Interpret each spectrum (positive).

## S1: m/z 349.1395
Mz = 229.0988 abundance = 0.021
Mz = 230.1047 abundance = 0.019
Mz = 271.1070 abundance = 0.018
Mz = 287.1399 abundance = 0.021 assignment = C16H19N2O3+ (loss of CH2O3)
Mz = 289.1185 abundance = 0.217 assignment = C15H17N2O4+ (loss of C2H4O2)
Mz = 299.1040 abundance = 0.019
Mz = 303.1338 abundance = 0.035 assignment = C16H19N2O4+ (loss of CH2O2)
Mz = 305.1515 abundance = 0.021
Mz = 313.1167 abundance = 0.027
Mz = 317.1133 abundance = 0.516 assignment = C16H17N2O5+ (loss of CH4O)
Mz = 331.0935 abundance = 0.030
Mz = 331.1301 abundance = 0.129
Mz = 331.1656 abundance = 0.027
Mz = 349.1414 abundance = 1.000 assignment = C17H21N2O6+ (precursor)
Best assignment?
Ion C17H21N2O6+, likely [M+H]+ of C17H20N2O6; structure open. (p = 0.86). It comes off at 161 s.

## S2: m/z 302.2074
Mz = 85.0285 abundance = 0.044 assignment = C4H5O2+
Mz = 86.0965 abundance = 0.132 assignment = C5H12N+
Mz = 130.0500 abundance = 0.084 assignment = C5H8NO3+
Mz = 142.0499 abundance = 0.093 assignment = C6H8NO3+
Mz = 173.0382 abundance = 0.039
Mz = 197.1285 abundance = 0.086 assignment = C10H17N2O2+
Mz = 198.1124 abundance = 1.000 assignment = C10H16NO3+
Mz = 226.1078 abundance = 0.041
Mz = 231.0437 abundance = 0.079
Mz = 243.1341 abundance = 0.477 assignment = C11H19N2O4+ (loss of C3H9N)
Mz = 267.0857 abundance = 0.034
Mz = 284.1000 abundance = 0.042
Mz = 284.1363 abundance = 0.102
Mz = 302.2073 abundance = 0.213 assignment = C14H28N3O4+ (precursor)
What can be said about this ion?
Best ion formula, uncertain: C14H28N3O4+. (p = 0.88). It comes off at 165 s.

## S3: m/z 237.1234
Mz = 120.0807 abundance = 0.886 assignment = C8H10N+
Mz = 149.0598 abundance = 0.039
Mz = 166.0862 abundance = 1.000 assignment = C9H12NO2+ (loss of C3H5NO)
Mz = 177.1028 abundance = 0.038
Mz = 191.0833 abundance = 0.046
Mz = 191.1180 abundance = 0.169 assignment = C11H15N2O+ (loss of CH2O2)
Mz = 219.0779 abundance = 0.059
Mz = 219.1136 abundance = 0.188 assignment = C12H15N2O2+ (loss of H2O)
Mz = 219.1500 abundance = 0.034
Mz = 237.1237 abundance = 0.724 assignment = C12H17N2O3+ (precursor)
Annotation?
Tentatively Ala-phe, CC(N)C(=O)NC(Cc1ccccc1)C(=O)O or a related isomer (C12H16N2O3, [M+H]+). (p = 0.54). It comes off at 167 s.

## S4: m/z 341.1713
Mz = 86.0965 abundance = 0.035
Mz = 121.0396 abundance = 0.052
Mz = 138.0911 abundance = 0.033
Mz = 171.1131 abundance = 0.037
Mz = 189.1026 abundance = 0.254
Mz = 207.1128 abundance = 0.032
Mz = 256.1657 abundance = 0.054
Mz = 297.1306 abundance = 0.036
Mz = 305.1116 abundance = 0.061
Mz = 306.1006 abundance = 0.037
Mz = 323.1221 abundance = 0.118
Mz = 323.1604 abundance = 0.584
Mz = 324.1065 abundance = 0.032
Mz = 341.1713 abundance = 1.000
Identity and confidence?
Ranked ion formulas (unconfirmed): C16H25N2O6+ (score 0.84, explains 64%). Top candidate: [M+H]+ of C16H24N2O6. If C16H25N2O6+: fragments: 323.1604 C16H23N2O5+, 207.1128 C11H15N2O2+, 189.1026 C11H13N2O+, 171.1131 C8H15N2O2+, 138.0911 C8H12NO+, 121.0396 C6H5N2O+, 86.0965 C5H12N+. Neutral losses: H2O to 323.1604. It comes off at 173 s.

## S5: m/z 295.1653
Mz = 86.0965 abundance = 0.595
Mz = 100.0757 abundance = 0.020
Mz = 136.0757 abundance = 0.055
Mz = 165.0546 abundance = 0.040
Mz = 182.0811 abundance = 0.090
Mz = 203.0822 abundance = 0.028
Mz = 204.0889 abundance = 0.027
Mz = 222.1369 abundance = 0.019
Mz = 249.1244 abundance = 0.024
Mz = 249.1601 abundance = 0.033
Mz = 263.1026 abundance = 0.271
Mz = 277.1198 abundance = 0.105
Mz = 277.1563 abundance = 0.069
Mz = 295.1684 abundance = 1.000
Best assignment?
By mass alone: 136.0757 C8H10NO+, 86.0965 C5H12N+. It comes off at 181 s.

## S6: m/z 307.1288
Mz = 87.0441 abundance = 0.037 assignment = C4H7O2+
Mz = 122.0599 abundance = 0.022 assignment = C7H8NO+
Mz = 140.0705 abundance = 0.071 assignment = C7H10NO2+
Mz = 145.0969 abundance = 0.038 assignment = C6H13N2O2+
Mz = 168.0654 abundance = 0.071 assignment = C8H10NO3+
Mz = 191.0842 abundance = 0.029
Mz = 245.1285 abundance = 0.021 assignment = C14H17N2O2+ (loss of CH2O3)
Mz = 247.1090 abundance = 0.022
Mz = 261.1246 abundance = 0.037
Mz = 263.1404 abundance = 0.022
Mz = 271.1072 abundance = 0.024 assignment = C15H15N2O3+ (loss of 2 H2O)
Mz = 289.1187 abundance = 0.142 assignment = C15H17N2O4+ (loss of H2O)
Mz = 289.1548 abundance = 0.050
Mz = 307.1295 abundance = 1.000 assignment = C15H19N2O5+ (precursor)
What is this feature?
Ion formula C15H19N2O5+; adduct and structure open. A better scan would help confirm this. (p = 0.97). It comes off at 181 s.

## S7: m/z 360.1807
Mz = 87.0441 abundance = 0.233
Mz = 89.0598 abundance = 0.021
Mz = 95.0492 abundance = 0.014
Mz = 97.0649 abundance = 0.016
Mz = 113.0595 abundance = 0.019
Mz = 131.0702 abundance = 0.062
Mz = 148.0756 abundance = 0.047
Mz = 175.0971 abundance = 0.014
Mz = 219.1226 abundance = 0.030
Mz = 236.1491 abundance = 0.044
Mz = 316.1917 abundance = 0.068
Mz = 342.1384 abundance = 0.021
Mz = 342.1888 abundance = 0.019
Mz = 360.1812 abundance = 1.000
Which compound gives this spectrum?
Ranked ion formulas (unconfirmed): C20H26NO5+ (score 0.60, explains 70%). If C20H26NO5+: assigned ions: 219.1226 C10H19O5+, 175.0971 C8H15O4+, 131.0702 C6H11O3+, 113.0595 C6H9O2+, 97.0649 C6H9O+, 95.0492 C6H7O+, 87.0441 C4H7O2+. Neutral losses: CO2 to 316.1917. It comes off at 183 s.

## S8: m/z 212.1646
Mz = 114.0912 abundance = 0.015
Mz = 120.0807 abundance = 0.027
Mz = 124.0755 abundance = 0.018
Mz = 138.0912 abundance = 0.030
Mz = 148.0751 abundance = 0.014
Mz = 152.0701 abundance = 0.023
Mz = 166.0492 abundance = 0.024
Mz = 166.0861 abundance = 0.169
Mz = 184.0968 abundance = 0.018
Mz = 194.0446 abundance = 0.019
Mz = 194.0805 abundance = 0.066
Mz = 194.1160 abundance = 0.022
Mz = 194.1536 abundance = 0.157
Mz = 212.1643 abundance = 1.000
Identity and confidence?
Ion formula C12H22NO2+; adduct and structure open. It comes off at 191 s.

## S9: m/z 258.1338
Mz = 86.0965 abundance = 0.133 assignment = C5H12N+
Mz = 101.0598 abundance = 0.118 assignment = C5H9O2+
Mz = 133.0647 abundance = 0.719 assignment = C9H9O+
Mz = 151.0754 abundance = 1.000 assignment = C9H11O2+
Mz = 176.1068 abundance = 0.143 assignment = C11H14NO+ (loss of CH6O4)
Mz = 179.0703 abundance = 0.124 assignment = C10H11O3+ (loss of C2H9NO2)
Mz = 182.0965 abundance = 0.159
Mz = 183.0998 abundance = 0.641
Mz = 196.0426 abundance = 0.166
Mz = 197.0808 abundance = 0.338 assignment = C10H13O4+ (loss of C2H7NO)
Mz = 222.1124 abundance = 0.418 assignment = C12H16NO3+ (loss of 2 H2O)
Mz = 223.0959 abundance = 0.105 assignment = C12H15O4+ (loss of H2O + NH3)
Mz = 240.1227 abundance = 0.136 assignment = C12H18NO4+ (loss of H2O)
Mz = 258.1305 abundance = 0.369 assignment = C12H20NO5+ (precursor)
Annotation?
Ion C12H20NO5+, likely [M+H]+ of C12H19NO5; structure open. (p = 0.82). It comes off at 193 s.

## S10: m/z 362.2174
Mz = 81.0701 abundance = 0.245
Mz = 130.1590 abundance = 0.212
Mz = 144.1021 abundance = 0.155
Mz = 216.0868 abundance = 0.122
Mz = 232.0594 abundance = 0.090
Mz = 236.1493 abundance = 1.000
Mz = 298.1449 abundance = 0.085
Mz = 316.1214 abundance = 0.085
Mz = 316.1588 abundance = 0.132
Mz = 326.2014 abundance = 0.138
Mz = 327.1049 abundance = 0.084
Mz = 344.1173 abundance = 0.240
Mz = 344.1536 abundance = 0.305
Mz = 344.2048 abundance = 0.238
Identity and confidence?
By mass alone: 144.1021 C7H14NO2+, 130.1590 C8H20N+, 81.0701 C6H9+. It comes off at 195 s.

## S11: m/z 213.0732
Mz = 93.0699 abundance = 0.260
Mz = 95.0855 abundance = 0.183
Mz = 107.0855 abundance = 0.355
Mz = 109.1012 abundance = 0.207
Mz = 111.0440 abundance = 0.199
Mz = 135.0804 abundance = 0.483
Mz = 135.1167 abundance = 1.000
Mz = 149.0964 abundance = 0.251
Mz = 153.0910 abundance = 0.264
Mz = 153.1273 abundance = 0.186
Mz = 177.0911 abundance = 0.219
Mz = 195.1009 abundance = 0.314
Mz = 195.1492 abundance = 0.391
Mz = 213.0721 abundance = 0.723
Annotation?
Best ion formula, uncertain: C8H14NaO5+. A better scan would help confirm this. It comes off at 198 s.

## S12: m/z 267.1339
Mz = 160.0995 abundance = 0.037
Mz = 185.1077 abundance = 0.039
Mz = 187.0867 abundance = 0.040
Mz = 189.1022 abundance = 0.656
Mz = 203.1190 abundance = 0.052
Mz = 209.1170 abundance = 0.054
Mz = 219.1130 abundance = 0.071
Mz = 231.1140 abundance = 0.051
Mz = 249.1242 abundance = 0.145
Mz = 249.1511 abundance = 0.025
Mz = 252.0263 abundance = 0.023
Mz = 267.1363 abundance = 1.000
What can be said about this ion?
Ranked ion formulas (unconfirmed): C13H19N2O4+ (score 0.94, explains 58%). Top candidate: [M+H]+ of C13H18N2O4. If C13H19N2O4+: fragments: 249.1242 C13H17N2O3+, 219.1130 C12H15N2O2+, 209.1170 C12H17O3+, 189.1022 C11H13N2O+, 187.0867 C11H11N2O+, 185.1077 C12H13N2+. Neutral losses: H2O to 249.1242. It comes off at 200 s.

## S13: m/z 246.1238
Mz = 83.0605 abundance = 0.136 assignment = C4H7N2+
Mz = 85.0285 abundance = 1.000 assignment = C4H5O2+
Mz = 95.0492 abundance = 0.145 assignment = C6H7O+
Mz = 99.0441 abundance = 0.061 assignment = C5H7O2+
Mz = 104.0495 abundance = 0.111 assignment = C7H6N+
Mz = 153.0910 abundance = 0.121 assignment = C9H13O2+ (loss of C4H3N3)
Mz = 154.0863 abundance = 0.056 assignment = C8H12NO2+ (loss of C5H4N2)
Mz = 159.0917 abundance = 0.036
Mz = 187.0932 abundance = 0.186
Mz = 204.1091 abundance = 0.173
Mz = 211.0919 abundance = 0.038
Mz = 211.1284 abundance = 0.049
Mz = 228.1078 abundance = 0.481
Mz = 246.1227 abundance = 0.161 assignment = C13H16N3O2+ (precursor)
Identity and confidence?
Likely 4-Acetamidoantipyrine, CC(=O)Nc1c(C)n(C)n(-c2ccccc2)c1=O (C13H15N3O2, [M+H]+). Class: Azoles. (p = 0.84). It comes off at 203 s.
Candidates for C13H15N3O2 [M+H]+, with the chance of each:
- 4-Acetamidoantipyrine, CC(=O)Nc1c(C)n(C)n(-c2ccccc2)c1=O, p=0.84
- other, p=0.16

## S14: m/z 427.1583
Mz = 111.0440 abundance = 0.036
Mz = 150.0774 abundance = 1.000 assignment = C6H8N5+
Mz = 295.1149 abundance = 0.250 assignment = C11H15N6O4+
Mz = 391.1453 abundance = 0.031
Mz = 392.1393 abundance = 0.046
Mz = 409.1538 abundance = 0.036
Mz = 410.1466 abundance = 0.039
Identity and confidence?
Tentatively CC(O)C(NC(=O)N(C)c1ncnc2c1ncn2C1OC(CO)C(O)C1O)C(=O)O (C16H22N6O8, [M+H]+). (p = 0.61). It comes off at 212 s.
Candidates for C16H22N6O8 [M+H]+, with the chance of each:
- CC(O)C(NC(=O)N(C)c1ncnc2c1ncn2C1OC(CO)C(O)C1O)C(=O)O, p=0.61
- other, p=0.39

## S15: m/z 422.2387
Mz = 86.0969 abundance = 0.436 assignment = C5H12N+
Mz = 95.0491 abundance = 0.385 assignment = C6H7O+
Mz = 121.0645 abundance = 0.356 assignment = C8H9O+
Mz = 174.1126 abundance = 0.375 assignment = C8H16NO3+
Mz = 192.1232 abundance = 1.000 assignment = C8H18NO4+
Mz = 358.1303 abundance = 0.312
Mz = 376.1424 abundance = 0.420
Mz = 386.1263 abundance = 0.365
Mz = 387.1066 abundance = 0.316
Mz = 387.1496 abundance = 0.462
Mz = 404.1331 abundance = 0.980
Mz = 404.1835 abundance = 0.631
Mz = 405.1210 abundance = 0.473
Mz = 422.2351 abundance = 0.829 assignment = C19H36NO9+ (precursor)
Best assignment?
Ion C19H36NO9+, likely [M+H]+ of C19H35NO9; structure open. A better scan would help confirm this. (p = 0.79). It comes off at 216 s.

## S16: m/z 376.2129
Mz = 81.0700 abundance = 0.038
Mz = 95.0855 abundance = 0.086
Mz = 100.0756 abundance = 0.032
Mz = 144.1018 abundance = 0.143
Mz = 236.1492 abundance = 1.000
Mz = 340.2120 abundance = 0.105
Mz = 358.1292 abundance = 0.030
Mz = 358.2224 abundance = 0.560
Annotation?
By mass alone: 144.1018 C7H14NO2+, 95.0855 C7H11+. It comes off at 219 s.

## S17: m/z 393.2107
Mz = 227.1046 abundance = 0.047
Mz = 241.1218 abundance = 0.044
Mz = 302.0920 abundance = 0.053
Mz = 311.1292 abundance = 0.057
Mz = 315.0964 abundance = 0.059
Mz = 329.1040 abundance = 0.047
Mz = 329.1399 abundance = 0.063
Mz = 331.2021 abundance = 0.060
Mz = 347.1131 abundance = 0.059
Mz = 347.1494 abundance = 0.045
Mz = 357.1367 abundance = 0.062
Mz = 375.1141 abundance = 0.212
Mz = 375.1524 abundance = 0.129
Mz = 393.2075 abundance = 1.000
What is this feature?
Unassigned. It comes off at 220 s.

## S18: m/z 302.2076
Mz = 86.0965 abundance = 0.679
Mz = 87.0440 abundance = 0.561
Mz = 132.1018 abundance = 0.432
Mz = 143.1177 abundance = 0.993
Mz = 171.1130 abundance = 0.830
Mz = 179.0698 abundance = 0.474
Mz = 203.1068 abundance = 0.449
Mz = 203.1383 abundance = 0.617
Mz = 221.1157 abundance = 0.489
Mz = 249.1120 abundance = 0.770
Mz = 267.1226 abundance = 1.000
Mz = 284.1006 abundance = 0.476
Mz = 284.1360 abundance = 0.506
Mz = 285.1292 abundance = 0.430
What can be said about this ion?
By mass alone: 171.1130 C8H15N2O2+, 143.1177 C7H15N2O+, 132.1018 C6H14NO2+, 87.0440 C4H7O2+, 86.0965 C5H12N+. It comes off at 221 s.

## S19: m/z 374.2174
Mz = 86.0965 abundance = 0.024
Mz = 93.0699 abundance = 0.116 assignment = C7H9+
Mz = 144.1018 abundance = 0.097 assignment = C7H14NO2+
Mz = 236.1492 abundance = 0.797 assignment = C10H22NO5+
Mz = 338.1954 abundance = 0.030
Mz = 339.1072 abundance = 0.027
Mz = 356.1148 abundance = 0.024
Mz = 356.1546 abundance = 0.039
Mz = 356.2089 abundance = 0.270
Mz = 374.2155 abundance = 1.000 assignment = C18H32NO7+ (precursor)
What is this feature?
A weak lead: LDGTS 8:2;O, C18H31NO7, [M+H]+. (p = 0.53). It comes off at 222 s.

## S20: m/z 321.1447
Mz = 99.0552 abundance = 0.037
Mz = 102.0371 abundance = 0.054
Mz = 103.0211 abundance = 0.151
Mz = 114.0376 abundance = 0.071
Mz = 114.0549 abundance = 0.511 assignment = C5H8NO2+
Mz = 120.0477 abundance = 0.232
Mz = 132.0477 abundance = 0.070
Mz = 149.0742 abundance = 0.222
Mz = 159.0586 abundance = 0.106
Mz = 174.0582 abundance = 0.076
Mz = 184.0968 abundance = 0.037
Mz = 191.0847 abundance = 1.000 assignment = C15H11+
Mz = 303.1371 abundance = 0.414
Mz = 321.1451 abundance = 0.054 assignment = C16H21N2O5+ (precursor)
Identity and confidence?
Ion formula C16H21N2O5+; adduct and structure open. A better scan would help confirm this. (p = 0.96). It comes off at 226 s.

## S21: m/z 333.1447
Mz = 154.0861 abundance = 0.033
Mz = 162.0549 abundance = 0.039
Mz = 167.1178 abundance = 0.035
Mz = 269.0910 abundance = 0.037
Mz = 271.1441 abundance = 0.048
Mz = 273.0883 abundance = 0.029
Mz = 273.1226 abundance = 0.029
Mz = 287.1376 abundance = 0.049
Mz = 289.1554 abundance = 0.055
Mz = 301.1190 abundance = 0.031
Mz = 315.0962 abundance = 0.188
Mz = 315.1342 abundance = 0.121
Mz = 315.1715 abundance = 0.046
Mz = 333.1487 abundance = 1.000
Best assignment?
Neutral losses: H2O to 315.1342, CH4O to 301.1190, CO2 to 289.1554, C2H4O2 to 273.1226. By mass alone: 167.1178 C9H15N2O+, 154.0861 C8H12NO2+. It comes off at 226 s.

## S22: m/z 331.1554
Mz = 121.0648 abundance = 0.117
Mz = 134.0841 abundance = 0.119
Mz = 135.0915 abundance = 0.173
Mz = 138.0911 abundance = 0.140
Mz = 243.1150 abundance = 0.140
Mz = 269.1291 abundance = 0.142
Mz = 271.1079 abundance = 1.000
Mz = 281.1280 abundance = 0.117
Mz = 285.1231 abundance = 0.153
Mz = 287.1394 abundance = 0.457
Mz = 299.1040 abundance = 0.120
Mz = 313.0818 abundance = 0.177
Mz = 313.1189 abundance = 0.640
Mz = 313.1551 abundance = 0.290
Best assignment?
By mass alone: 138.0911 C8H12NO+, 135.0915 C8H11N2+, 121.0648 C8H9O+. It comes off at 228 s.

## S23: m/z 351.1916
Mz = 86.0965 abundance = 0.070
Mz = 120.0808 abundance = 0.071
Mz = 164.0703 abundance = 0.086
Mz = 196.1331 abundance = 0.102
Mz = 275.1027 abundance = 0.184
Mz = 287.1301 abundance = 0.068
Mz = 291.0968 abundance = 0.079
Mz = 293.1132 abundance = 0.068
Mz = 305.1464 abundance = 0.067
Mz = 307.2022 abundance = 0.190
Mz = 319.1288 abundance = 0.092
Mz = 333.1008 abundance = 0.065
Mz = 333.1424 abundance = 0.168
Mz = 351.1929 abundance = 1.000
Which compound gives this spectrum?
Best ion formula, uncertain: C18H27N2O5+. It comes off at 237 s.

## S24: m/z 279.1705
Mz = 86.0965 abundance = 0.081 assignment = C5H12N+
Mz = 120.0808 abundance = 1.000 assignment = C8H10N+
Mz = 132.1020 abundance = 0.041 assignment = C6H14NO2+
Mz = 233.1653 abundance = 0.039
Mz = 247.1443 abundance = 0.113 assignment = C14H19N2O2+ (loss of CH4O)
Mz = 279.1701 abundance = 0.305 assignment = C15H23N2O3+ (precursor)
What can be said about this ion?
Tentatively H-Phe-Leu-OH, CC(C)CC(NC(=O)C(N)Cc1ccccc1)C(=O)O or a related isomer (C15H22N2O3, [M+H]+). Class: Carboxylic acids and derivatives. (p = 0.54). It comes off at 240 s.

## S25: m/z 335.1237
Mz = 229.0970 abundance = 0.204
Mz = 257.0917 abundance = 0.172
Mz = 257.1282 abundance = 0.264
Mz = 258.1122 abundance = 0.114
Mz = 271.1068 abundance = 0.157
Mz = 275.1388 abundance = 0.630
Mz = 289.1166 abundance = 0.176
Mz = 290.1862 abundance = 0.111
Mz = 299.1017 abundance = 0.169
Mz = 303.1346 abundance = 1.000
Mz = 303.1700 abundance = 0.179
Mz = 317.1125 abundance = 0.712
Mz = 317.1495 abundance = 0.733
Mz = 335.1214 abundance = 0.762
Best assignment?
Neutral losses: H2O to 317.1125, 2 H2O to 299.1017, CH2O2 + H2O to 271.1068. It comes off at 243 s.

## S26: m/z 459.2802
Mz = 86.0966 abundance = 0.058
Mz = 87.0441 abundance = 0.072 assignment = C4H7O2+
Mz = 89.0598 abundance = 1.000 assignment = C4H9O2+ (piece *CCOCCO)
Mz = 133.0859 abundance = 0.615 assignment = C6H13O3+ (piece *CCOCCOCCO)
Mz = 177.1123 abundance = 0.146 assignment = C8H17O4+ (piece *CCOCCOCCOCCO)
What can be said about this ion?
Likely decaethylene glycol, OCCOCCOCCOCCOCCOCCOCCOCCOCCOCCO (C20H42O11, [M+H]+). Class: Organooxygen compounds. (p = 0.89). It comes off at 247 s.
Candidates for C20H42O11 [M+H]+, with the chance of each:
- decaethylene glycol, OCCOCCOCCOCCOCCOCCOCCOCCOCCOCCO, p=0.89
- other, p=0.11

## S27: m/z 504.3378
Mz = 86.0965 abundance = 0.288
Mz = 87.0441 abundance = 0.107 assignment = C4H7O2+
Mz = 89.0597 abundance = 1.000 assignment = C4H9O2+
Mz = 95.0491 abundance = 0.167 assignment = C6H7O+
Mz = 109.0649 abundance = 0.124 assignment = C7H9O+
Mz = 111.0440 abundance = 0.167 assignment = C6H7O2+
Mz = 125.0598 abundance = 0.171 assignment = C7H9O2+
Mz = 133.0859 abundance = 0.947 assignment = C6H13O3+
Mz = 136.0755 abundance = 0.112
Mz = 143.0702 abundance = 0.121 assignment = C7H11O3+
Mz = 153.0544 abundance = 0.108 assignment = C8H9O3+
Mz = 167.0701 abundance = 0.115 assignment = C9H11O3+
Mz = 177.1120 abundance = 0.311 assignment = C8H17O4+
Mz = 459.2773 abundance = 0.271
Annotation?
Ion formula C22H50NO11+; adduct and structure open. A better scan would help confirm this. (p = 0.95). It comes off at 247 s.

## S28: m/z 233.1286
Mz = 86.0976 abundance = 0.024
Mz = 120.0808 abundance = 0.031 assignment = C8H10N+
Mz = 145.1010 abundance = 0.026 assignment = C11H13+ (loss of C2H4N2O2)
Mz = 155.1066 abundance = 0.022 assignment = C9H15O2+ (loss of C4H2N2)
Mz = 174.0913 abundance = 0.077 assignment = C11H12NO+ (loss of C2H5NO)
Mz = 177.1030 abundance = 0.027 assignment = C10H13N2O+ (loss of C3H4O)
Mz = 187.1246 abundance = 0.034
Mz = 190.0733 abundance = 0.028
Mz = 191.1192 abundance = 0.033
Mz = 192.1018 abundance = 0.077 assignment = C11H14NO2+ (loss of C2H3N)
Mz = 205.0996 abundance = 0.025
Mz = 215.0823 abundance = 0.033
Mz = 215.1183 abundance = 0.385 assignment = C13H15N2O+ (loss of H2O)
Mz = 233.1288 abundance = 1.000 assignment = C13H17N2O2+ (precursor)
What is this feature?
Ion C13H17N2O2+, likely [M+H]+ of C13H16N2O2; structure open. (p = 0.70). It comes off at 248 s.

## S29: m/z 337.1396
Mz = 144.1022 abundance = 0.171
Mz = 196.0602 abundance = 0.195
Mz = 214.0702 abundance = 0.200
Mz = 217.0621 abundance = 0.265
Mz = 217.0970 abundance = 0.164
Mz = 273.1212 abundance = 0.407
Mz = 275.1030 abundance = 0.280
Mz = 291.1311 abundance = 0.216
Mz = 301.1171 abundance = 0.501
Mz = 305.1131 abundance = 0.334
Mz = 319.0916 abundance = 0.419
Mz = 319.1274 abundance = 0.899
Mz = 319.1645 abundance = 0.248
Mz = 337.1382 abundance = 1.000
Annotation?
Ion C16H21N2O6+, likely [M+H]+ of C16H20N2O6; structure open. It comes off at 250 s.

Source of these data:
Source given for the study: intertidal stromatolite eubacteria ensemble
Mass spectrometer: Q Exactive
This injection: site: S10; setting: stromatolite barrage pool; material: pool water (dissolved organic matter); method: C18 reverse phase, positive ESI, Q Exactive
Project: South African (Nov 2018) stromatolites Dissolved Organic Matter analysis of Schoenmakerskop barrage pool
